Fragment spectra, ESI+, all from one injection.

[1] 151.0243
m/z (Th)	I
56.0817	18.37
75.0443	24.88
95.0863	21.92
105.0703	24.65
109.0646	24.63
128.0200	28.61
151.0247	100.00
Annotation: Best ion formula, uncertain: C4H7O6+. Possibly formed in the source. It comes off at 4.3 min.

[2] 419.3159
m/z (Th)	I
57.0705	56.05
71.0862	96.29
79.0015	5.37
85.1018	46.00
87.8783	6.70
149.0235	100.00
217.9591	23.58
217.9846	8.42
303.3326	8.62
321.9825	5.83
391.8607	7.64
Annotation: Tentative formulas, best first: C26H43O4+ (score 0.86, explains 62%). Top candidate: [M+H]+ of C26H42O4. Assuming C26H43O4+: peaks explained: 149.0235 C8H5O3+, 85.1018 C6H13+, 71.0862 C5H11+, 57.0705 C4H9+. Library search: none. It comes off at 4.3 min.

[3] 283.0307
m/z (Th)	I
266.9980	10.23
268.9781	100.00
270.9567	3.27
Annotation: Reads as inorganic or metal-containing ion. It comes off at 4.4 min.

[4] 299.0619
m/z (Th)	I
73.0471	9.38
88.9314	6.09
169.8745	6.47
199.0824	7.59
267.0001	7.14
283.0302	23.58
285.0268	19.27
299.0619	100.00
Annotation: Reads as metal adduct ion. It comes off at 4.4 min.

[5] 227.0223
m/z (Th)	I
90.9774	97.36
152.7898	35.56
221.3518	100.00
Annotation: Reads as inorganic or metal-containing ion. This scan alone may not settle the call. It comes off at 4.5 min.

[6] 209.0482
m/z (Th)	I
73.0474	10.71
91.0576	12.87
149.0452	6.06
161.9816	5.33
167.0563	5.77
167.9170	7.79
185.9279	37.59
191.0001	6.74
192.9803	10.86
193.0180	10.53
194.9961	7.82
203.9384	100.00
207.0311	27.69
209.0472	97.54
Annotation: Reads as inorganic or metal-containing ion. It comes off at 4.5 min.

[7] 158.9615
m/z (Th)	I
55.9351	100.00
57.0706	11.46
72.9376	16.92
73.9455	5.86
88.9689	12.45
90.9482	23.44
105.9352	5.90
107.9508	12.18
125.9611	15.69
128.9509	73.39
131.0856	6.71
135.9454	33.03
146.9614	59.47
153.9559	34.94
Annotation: Reads as inorganic or metal-containing ion. It comes off at 4.5 min.

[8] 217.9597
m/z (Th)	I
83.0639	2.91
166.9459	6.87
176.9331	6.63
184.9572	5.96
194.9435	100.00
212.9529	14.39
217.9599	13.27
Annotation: Reads as inorganic or metal-containing ion. It comes off at 4.6 min.

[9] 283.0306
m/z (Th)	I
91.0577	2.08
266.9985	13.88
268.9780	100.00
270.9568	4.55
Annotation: Reads as inorganic or metal-containing ion. It comes off at 4.8 min.

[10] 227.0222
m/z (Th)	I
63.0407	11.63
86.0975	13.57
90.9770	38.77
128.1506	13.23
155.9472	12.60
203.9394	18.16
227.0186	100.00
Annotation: Reads as inorganic or metal-containing ion. This scan alone may not settle the call. It comes off at 4.8 min.

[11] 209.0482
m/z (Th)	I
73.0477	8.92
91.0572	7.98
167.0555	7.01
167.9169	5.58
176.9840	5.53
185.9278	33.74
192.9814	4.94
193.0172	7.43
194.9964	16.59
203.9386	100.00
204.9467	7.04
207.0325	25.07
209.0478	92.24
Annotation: Reads as inorganic or metal-containing ion. This scan alone may not settle the call. It comes off at 4.9 min.

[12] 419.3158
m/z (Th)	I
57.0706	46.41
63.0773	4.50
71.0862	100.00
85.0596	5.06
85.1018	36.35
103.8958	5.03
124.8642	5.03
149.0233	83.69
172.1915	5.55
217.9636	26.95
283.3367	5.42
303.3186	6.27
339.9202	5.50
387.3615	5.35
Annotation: Tentative formulas, best first: C26H43O4+ (score 0.90, explains 59%). Top candidate: [M+H]+ of C26H42O4. Assuming C26H43O4+: main product ions: 149.0233 C8H5O3+, 85.1018 C6H13+, 71.0862 C5H11+, 57.0706 C4H9+. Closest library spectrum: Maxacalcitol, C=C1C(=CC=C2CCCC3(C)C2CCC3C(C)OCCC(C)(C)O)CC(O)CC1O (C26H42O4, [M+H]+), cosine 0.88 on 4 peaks; too weak to name it. It comes off at 5.0 min.

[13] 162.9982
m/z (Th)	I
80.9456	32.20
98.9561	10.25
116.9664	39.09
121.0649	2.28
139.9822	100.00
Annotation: Reads as inorganic or metal-containing ion. It comes off at 5.1 min.

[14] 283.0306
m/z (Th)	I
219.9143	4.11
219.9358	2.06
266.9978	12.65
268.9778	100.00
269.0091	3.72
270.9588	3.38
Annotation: Reads as inorganic or metal-containing ion. It comes off at 5.2 min.

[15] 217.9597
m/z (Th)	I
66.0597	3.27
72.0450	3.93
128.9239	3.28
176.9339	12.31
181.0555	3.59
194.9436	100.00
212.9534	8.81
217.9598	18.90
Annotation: Reads as inorganic or metal-containing ion. It comes off at 5.3 min.

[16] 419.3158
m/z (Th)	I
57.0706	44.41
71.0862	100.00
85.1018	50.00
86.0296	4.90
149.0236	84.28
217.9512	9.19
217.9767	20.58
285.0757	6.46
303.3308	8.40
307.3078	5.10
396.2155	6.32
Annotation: Tentative formulas, best first: C26H43O4+ (score 0.88, explains 50%). Top candidate: [M+H]+ of C26H42O4. Assuming C26H43O4+: peaks explained: 149.0236 C8H5O3+, 85.1018 C6H13+, 71.0862 C5H11+, 57.0706 C4H9+. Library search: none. It comes off at 5.4 min.

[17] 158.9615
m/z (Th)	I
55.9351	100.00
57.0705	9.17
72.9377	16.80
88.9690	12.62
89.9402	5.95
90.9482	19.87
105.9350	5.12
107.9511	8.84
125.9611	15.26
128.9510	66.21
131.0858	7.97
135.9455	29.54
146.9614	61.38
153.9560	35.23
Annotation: Reads as inorganic or metal-containing ion. It comes off at 5.5 min.

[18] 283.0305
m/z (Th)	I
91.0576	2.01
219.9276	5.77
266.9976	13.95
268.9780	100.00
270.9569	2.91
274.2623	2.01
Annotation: Reads as inorganic or metal-containing ion. It comes off at 5.6 min.

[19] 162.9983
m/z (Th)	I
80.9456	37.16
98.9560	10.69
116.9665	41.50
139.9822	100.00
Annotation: Reads as inorganic or metal-containing ion. It comes off at 5.7 min.

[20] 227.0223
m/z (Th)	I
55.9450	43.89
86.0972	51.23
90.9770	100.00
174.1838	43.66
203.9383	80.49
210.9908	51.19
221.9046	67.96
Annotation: Reads as inorganic or metal-containing ion. This scan alone may not settle the call. It comes off at 5.7 min.

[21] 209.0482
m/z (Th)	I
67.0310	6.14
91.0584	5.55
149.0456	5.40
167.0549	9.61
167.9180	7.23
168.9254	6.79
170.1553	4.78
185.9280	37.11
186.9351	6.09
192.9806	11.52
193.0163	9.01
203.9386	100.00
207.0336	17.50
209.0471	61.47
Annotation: Reads as inorganic or metal-containing ion. This scan alone may not settle the call. It comes off at 5.7 min.

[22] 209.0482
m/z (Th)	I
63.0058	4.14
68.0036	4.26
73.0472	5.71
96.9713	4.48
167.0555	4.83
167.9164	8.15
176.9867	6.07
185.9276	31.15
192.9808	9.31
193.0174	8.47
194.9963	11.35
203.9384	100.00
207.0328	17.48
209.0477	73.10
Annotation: Reads as inorganic or metal-containing ion. This scan alone may not settle the call. It comes off at 6.0 min.

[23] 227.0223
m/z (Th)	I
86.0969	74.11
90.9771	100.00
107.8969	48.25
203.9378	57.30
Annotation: Reads as inorganic or metal-containing ion. This scan alone may not settle the call. It comes off at 6.1 min.

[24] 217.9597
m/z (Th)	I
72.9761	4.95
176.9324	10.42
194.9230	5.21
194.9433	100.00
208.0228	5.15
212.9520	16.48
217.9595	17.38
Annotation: Reads as inorganic or metal-containing ion. It comes off at 6.1 min.

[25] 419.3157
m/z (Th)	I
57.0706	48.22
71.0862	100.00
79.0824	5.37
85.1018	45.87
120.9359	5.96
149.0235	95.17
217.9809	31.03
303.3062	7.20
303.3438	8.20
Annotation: By mass alone: 149.0235 C8H5O3+, 85.1018 C6H13+, 71.0862 C5H11+. Commonly read as 149.0235 (phthalate), though other structures fit. No confident formula. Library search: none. It comes off at 6.1 min.

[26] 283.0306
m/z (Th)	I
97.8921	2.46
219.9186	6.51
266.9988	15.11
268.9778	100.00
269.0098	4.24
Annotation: Reads as iron adduct ion (FeC8H19O5S+). It comes off at 6.3 min.

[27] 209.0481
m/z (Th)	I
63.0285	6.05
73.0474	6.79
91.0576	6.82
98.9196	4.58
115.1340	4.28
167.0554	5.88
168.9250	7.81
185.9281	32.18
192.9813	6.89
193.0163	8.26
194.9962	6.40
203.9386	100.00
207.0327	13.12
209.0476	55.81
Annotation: Reads as inorganic or metal-containing ion. It comes off at 6.4 min.

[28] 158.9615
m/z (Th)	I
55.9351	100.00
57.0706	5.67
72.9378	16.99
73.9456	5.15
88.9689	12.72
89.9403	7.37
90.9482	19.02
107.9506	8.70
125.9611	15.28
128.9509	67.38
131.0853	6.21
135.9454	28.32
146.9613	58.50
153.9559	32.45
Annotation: Reads as inorganic or metal-containing ion. It comes off at 6.4 min.

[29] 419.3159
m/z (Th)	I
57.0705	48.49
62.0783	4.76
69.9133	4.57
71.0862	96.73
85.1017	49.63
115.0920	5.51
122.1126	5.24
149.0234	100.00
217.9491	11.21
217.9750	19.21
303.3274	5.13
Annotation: Tentative formulas, best first: C26H43O4+ (score 0.86, explains 64%). Top candidate: [M+H]+ of C26H42O4. Assuming C26H43O4+: fragments: 149.0234 C8H5O3+, 85.1017 C6H13+, 71.0862 C5H11+, 57.0705 C4H9+. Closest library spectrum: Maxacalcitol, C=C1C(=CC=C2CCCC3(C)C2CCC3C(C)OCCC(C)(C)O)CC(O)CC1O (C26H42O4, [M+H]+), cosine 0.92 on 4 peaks; too weak to name it. It comes off at 6.5 min.

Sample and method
MS platform: Q Exactive HF
Sample metadata: method: C18 reverse phase, positive ESI, Q Exactive HF; run type: blank
Dataset: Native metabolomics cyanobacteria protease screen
